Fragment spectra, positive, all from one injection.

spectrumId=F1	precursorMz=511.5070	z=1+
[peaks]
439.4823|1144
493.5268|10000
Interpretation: The ion is C33H67O3+. A better scan would help confirm this. Eluted at 3903 s.

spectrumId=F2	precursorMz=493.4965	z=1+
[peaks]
95.0852|995 [C7H11+]
97.1009|790 [C7H13+]
109.1009|819 [C8H13+]
111.1166|567 [C8H15+]
121.1009|242 [C9H13+]
123.1167|533 [C9H15+]
125.1325|236 [C9H17+]
135.1168|306 [C10H15+]
137.1324|321 [C10H17+]
139.1116|312 [C9H15O+]
149.1325|276 [C11H17+]
153.1273|287 [C10H17O+]
163.1481|255 [C12H19+]
167.1429|237 [C11H19O+]
181.1585|215 [C12H21O+]
419.4242|283 [C29H55O+ (loss of C4H10O)]
439.4506|4663 [C29H59O2+ (loss of C4H6)]
493.4978|10000 [precursor]
Interpretation: Tentative composition C33H65O2+. A better scan would help confirm this. Eluted at 3901 s.

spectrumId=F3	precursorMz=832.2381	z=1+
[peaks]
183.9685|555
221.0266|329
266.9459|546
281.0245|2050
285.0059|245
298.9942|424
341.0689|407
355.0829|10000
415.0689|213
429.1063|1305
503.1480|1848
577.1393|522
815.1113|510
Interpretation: Likely siloxane background ion. A better scan would help confirm this. Eluted at 3915 s.

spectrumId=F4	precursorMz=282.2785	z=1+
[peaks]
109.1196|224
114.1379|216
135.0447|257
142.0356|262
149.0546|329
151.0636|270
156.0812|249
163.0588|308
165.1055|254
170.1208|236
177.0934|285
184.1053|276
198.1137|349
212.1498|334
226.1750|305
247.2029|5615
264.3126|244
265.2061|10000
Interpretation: The ion is C18H36NO+. A better scan would help confirm this. Much of the strong signal is not assigned to this ion. Eluted at 3908 s.

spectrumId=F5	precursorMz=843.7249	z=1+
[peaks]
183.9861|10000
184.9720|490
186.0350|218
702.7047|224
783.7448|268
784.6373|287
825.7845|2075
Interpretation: Tentative composition C49H100N2O6P+. A better scan would help confirm this. Eluted at 3897 s.

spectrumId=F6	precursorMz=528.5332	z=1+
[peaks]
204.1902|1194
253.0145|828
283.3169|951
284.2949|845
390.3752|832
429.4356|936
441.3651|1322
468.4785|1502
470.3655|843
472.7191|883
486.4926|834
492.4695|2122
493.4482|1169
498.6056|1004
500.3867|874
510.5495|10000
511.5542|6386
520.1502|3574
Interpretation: Tentative composition C33H70NO3+. A better scan would help confirm this. Eluted at 3905 s.

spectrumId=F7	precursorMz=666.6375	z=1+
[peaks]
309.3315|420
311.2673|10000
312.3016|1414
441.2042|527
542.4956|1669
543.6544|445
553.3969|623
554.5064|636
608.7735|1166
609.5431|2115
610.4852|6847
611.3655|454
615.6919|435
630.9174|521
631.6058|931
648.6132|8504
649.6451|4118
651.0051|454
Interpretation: Tentative composition C42H84NO4+. Much of the strong signal is not assigned to this ion. Eluted at 3890 s.

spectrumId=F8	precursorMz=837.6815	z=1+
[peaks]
146.9817|1089 [C2H5NaO4P+]
614.6222|225
632.6347|243
654.6149|10000
778.6072|4321 [C44H86NNaO6P+ (loss of C3H9N)]
837.6826|396 [precursor]
Interpretation: Likely the lipid SM 42:1;O2 (C47H95N2O6P, [M+Na]+). Eluted at 3893 s.

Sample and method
Species: Homo sapiens
Mass spectrometer: LTQ Orbitrap Velos
Material: Calu-3 2B4 cells
Method: lipidomics, positive mode
Treatment: MERS-CoV expressing RFP infection
Time: 7 hours
Dataset: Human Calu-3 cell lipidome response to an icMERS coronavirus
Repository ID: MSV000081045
